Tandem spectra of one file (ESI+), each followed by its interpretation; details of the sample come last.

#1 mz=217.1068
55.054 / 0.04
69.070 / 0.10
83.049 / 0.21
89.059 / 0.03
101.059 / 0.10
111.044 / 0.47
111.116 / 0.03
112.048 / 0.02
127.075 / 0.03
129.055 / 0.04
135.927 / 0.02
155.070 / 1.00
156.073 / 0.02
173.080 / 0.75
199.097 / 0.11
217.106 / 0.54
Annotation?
[M+H]+ of C10H16O5; best candidate, uncertain: Lactone G (AA-DEG), O=C1CCCCC(=O)OCCOCCO1. It comes off at 141 s.
Candidates for C10H16O5 [M+H]+, with the chance of each: 62% Lactone G (AA-DEG), O=C1CCCCC(=O)OCCOCCO1 | 38% other
Peak assignments: 69.070 = C5H9+ | 83.049 = C5H7O+ | 101.059 = C5H9O2+ | 111.044 = C6H7O2+ | 155.070 = C8H11O3+ loss of C2H6O2 | 173.080 = C8H13O4+ loss of C2H4O | 199.097 = C10H15O4+ loss of H2O | 217.106 = C10H17O5+ (precursor)

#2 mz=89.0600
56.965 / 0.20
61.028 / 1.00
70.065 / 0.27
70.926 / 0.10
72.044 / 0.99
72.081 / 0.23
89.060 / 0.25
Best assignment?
Losses from the precursor: C2H4 to 61.028. By mass alone: 61.028 C2H5O2+. No confident formula. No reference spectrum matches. It comes off at 142 s.

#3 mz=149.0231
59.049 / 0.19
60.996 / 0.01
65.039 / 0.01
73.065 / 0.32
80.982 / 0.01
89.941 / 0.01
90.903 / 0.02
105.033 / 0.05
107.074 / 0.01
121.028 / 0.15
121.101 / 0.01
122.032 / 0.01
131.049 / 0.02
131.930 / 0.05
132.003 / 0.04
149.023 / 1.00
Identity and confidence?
Ion formula probably C8H5O3+. May be an in-source fragment. It comes off at 140 s.

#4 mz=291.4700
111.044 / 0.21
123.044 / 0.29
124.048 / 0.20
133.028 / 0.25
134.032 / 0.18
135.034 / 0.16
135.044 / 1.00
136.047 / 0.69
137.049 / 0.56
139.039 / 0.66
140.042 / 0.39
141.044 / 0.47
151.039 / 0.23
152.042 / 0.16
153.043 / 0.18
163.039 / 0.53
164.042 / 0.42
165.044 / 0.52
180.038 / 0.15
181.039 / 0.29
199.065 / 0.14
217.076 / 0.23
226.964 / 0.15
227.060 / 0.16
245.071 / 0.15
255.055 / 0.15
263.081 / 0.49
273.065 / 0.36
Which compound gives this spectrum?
No confident formula. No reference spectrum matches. It comes off at 133 s.

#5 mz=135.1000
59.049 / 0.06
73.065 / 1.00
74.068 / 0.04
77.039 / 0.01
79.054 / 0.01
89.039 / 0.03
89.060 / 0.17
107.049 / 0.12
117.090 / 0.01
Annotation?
C6H15O3+; most likely C6H14O3 as [M+H]+. No structure assigned. Likely class: Organooxygen compounds. It comes off at 141 s.
Candidates for C6H14O3 [M+H]+, with the chance of each: 22% 2-(2-Ethoxyethoxy)ethanol, CCOCCOCCO | 78% other
Peak assignments: 59.049 = C3H7O+ loss of C3H8O2 | 73.065 = C4H9O+ loss of C2H6O2 | 89.060 = C4H9O2+ loss of C2H6O

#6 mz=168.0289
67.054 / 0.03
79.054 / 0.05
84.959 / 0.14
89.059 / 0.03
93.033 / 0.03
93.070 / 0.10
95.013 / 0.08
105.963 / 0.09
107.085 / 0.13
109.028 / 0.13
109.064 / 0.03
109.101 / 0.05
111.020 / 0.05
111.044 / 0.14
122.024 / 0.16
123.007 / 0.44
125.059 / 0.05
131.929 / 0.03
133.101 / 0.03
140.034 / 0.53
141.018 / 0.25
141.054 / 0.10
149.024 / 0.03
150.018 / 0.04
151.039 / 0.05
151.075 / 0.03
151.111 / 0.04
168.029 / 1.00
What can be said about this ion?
C7H6NO4+; most likely C7H5NO4 as [M+H]+. No structure assigned. It comes off at 144 s.
Peak assignments: 93.033 = C6H5O+ loss of CHNO3 | 95.013 = C5H3O2+ loss of C2H3NO2 | 109.028 = C6H5O2+ loss of CHNO2 | 122.024 = C6H4NO2+ loss of CH2O2 | 140.034 = C6H6NO3+ loss of CO | 141.018 = C6H5O4+ loss of HCN | 150.018 = C7H4NO3+ loss of H2O | 168.029 = C7H6NO4+ (precursor)

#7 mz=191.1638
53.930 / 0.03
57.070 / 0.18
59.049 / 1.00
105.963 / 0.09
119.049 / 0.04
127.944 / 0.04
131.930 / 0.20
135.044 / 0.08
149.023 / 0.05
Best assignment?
C10H23O3+; most likely C10H22O3 as [M+H]+. No structure assigned. Likely class: Organooxygen compounds. A better scan would help confirm this. It comes off at 137 s.
Candidates for C10H22O3 [M+H]+, with the chance of each: 5% 1-(1-butoxypropoxy)propan-1-ol, CCCCOC(CC)OC(O)CC | 4% 3-(3-butoxypropoxy)propan-1-ol, CCCCOCCCOCCCO (in silico) | 3% 1-(1-butoxypropan-2-yloxy)propan-2-ol, CCCCOCC(C)OCC(C)O | 88% other
Peak assignments: 57.070 = C4H9+ | 59.049 = C3H7O+

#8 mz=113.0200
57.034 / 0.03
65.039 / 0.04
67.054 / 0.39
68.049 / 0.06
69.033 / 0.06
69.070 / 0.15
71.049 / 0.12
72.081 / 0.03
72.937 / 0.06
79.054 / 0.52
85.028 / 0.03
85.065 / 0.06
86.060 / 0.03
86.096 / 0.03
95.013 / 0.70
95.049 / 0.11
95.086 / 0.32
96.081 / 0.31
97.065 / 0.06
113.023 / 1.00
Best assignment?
No confident formula. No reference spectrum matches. It comes off at 123 s.

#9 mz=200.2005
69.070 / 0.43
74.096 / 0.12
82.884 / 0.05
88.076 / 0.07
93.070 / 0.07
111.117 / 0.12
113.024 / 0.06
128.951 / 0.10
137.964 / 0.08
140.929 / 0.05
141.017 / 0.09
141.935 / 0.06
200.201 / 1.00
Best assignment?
C12H26NO+; most likely C12H25NO as [M+H]+. No structure assigned. It comes off at 137 s.
Peak assignments: 69.070 = C5H9+ | 74.096 = C4H12N+ | 88.076 = C4H10NO+ | 93.070 = C7H9+ | 111.117 = C8H15+ loss of C4H11NO | 200.201 = C12H26NO+ (precursor)

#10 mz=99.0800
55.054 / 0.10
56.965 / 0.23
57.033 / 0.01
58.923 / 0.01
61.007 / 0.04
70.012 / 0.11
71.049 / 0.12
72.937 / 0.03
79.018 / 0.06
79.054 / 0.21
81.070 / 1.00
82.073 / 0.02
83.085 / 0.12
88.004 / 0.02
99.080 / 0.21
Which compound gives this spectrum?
C6H11O+; most likely C6H10O as [M+H]+. No structure assigned. It comes off at 139 s.
Peak assignments: 55.054 = C4H7+ loss of C2H4O | 71.049 = C4H7O+ loss of C2H4 | 81.070 = C6H9+ loss of H2O | 99.080 = C6H11O+ (precursor)

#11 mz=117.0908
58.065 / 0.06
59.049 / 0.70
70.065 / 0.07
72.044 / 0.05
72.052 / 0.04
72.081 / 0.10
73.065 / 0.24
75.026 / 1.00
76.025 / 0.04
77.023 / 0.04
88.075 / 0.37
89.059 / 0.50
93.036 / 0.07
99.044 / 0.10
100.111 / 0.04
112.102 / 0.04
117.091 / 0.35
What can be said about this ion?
Ion formula probably C6H13O2+. It comes off at 141 s.
Peak assignments: 59.049 = C3H7O+ loss of C3H6O | 73.065 = C4H9O+ loss of C2H4O | 89.059 = C4H9O2+ loss of C2H4 | 117.091 = C6H13O2+ (precursor)

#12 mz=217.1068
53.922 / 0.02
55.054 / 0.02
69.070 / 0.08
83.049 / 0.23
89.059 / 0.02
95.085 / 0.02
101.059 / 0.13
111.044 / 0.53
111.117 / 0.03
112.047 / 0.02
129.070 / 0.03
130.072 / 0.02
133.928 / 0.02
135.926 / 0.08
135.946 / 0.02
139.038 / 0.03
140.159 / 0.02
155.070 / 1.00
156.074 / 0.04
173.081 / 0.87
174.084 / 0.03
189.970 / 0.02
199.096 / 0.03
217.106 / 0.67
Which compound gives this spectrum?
[M+H]+ of C10H16O5; best candidate, uncertain: Lactone G (AA-DEG), O=C1CCCCC(=O)OCCOCCO1. It comes off at 130 s.
Candidates for C10H16O5 [M+H]+, with the chance of each: 61% Lactone G (AA-DEG), O=C1CCCCC(=O)OCCOCCO1 | 39% other
Peak assignments: 69.070 = C5H9+ | 83.049 = C5H7O+ | 101.059 = C5H9O2+ | 111.044 = C6H7O2+ | 155.070 = C8H11O3+ loss of C2H6O2 | 173.081 = C8H13O4+ loss of C2H4O | 217.106 = C10H17O5+ (precursor)

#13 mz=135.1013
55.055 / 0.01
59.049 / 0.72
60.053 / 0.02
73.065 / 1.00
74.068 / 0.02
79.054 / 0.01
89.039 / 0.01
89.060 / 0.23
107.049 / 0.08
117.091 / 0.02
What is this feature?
Likely 2-(2-Ethoxyethoxy)ethanol, CCOCCOCCO (C6H14O3, [M+H]+). Likely class: Organooxygen compounds. It comes off at 129 s.
Candidates for C6H14O3 [M+H]+, with the chance of each: 79% 2-(2-Ethoxyethoxy)ethanol, CCOCCOCCO | 21% other
Peak assignments: 59.049 = C3H7O+ loss of C3H8O2 | 73.065 = C4H9O+ loss of C2H6O2 | 89.060 = C4H9O2+ loss of C2H6O

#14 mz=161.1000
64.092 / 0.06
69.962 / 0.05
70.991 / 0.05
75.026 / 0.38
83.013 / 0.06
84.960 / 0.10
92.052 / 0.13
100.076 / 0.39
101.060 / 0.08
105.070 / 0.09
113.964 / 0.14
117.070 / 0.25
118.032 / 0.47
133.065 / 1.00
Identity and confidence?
Ion formula probably C7H14NO3+. The selected precursor is its M+1 isotope peak. It comes off at 136 s.

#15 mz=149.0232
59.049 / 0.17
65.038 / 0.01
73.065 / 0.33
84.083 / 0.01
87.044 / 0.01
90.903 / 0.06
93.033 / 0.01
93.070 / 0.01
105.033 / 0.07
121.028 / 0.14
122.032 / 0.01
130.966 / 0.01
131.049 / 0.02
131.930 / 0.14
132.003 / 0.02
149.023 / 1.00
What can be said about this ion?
Ion formula probably C8H5O3+. May be an in-source fragment. It comes off at 130 s.

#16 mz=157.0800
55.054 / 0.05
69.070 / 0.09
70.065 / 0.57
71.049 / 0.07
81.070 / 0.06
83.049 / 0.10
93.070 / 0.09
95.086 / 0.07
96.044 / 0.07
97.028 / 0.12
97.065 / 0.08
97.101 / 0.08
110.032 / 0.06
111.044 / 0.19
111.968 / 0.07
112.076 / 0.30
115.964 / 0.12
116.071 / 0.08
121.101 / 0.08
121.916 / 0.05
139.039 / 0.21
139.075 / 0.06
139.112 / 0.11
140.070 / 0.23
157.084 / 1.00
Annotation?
By mass alone: 97.101 C7H13+, 95.086 C7H11+, 93.070 C7H9+, 81.070 C6H9+, 70.065 C4H8N+, 69.070 C5H9+, 55.054 C4H7+. No confident formula. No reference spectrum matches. It comes off at 133 s.

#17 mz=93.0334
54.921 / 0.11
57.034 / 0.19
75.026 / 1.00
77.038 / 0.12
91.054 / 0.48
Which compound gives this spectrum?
Ion formula C6H5O+; adduct and structure open. This ion alone may not settle the call. It comes off at 144 s.

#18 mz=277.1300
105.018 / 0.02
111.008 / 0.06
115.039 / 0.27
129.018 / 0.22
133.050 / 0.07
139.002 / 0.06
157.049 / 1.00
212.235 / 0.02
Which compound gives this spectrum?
By mass alone: 157.049 C7H9O4+, 133.050 C5H9O4+, 129.018 C5H5O4+, 115.039 C5H7O3+. No confident formula. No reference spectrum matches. It comes off at 135 s.

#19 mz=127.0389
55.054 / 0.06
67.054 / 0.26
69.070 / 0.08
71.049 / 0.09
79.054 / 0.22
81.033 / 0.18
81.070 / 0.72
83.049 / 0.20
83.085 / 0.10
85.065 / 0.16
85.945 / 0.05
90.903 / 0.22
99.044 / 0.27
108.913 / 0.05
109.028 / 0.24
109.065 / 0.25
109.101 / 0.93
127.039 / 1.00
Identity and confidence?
Ion formula probably C6H7O3+. It comes off at 124 s.

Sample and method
Listed for the study as a whole: Bacteria, Fungi
Acquired on: Q Exactive Plus
Study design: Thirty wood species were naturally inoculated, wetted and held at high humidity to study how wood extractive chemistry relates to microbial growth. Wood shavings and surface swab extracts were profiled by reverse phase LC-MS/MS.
Sample: material: wood shavings extract; method: reverse phase LC-MS/MS, Q Exactive Plus; extract: 50% methanol soak
Study: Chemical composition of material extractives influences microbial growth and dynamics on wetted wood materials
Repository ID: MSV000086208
